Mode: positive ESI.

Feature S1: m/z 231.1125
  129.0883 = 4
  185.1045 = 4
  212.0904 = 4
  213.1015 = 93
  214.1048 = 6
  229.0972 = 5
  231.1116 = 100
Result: The ion is C13H15N2O2+. This scan alone may not settle the call. Confidence 0.96. RT = 2.6 min.
Peak formulas, by exact mass: 231.1116 = precursor; 213.1015 = C13H13N2O+ (loss of H2O)

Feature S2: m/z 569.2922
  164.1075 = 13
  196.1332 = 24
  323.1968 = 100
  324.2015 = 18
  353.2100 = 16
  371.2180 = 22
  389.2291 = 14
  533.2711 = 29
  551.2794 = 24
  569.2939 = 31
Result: Mass differences fit H2O to 551.2794, 2 H2O to 533.2711, C6H12O6 to 389.2291. RT = 2.6 min

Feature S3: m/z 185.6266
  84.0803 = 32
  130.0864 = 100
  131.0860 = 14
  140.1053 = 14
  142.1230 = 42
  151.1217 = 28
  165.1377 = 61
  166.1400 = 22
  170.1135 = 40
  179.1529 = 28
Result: Unknown. RT = 2.6 min

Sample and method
Sample origin: Homo sapiens
Acquired on: maXis
Preparation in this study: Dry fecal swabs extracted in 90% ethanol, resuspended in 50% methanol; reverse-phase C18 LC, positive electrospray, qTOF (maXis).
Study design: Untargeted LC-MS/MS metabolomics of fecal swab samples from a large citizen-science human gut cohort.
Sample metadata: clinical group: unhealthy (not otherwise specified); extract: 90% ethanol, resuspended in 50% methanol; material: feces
Data set: AmericanGut3K dataset
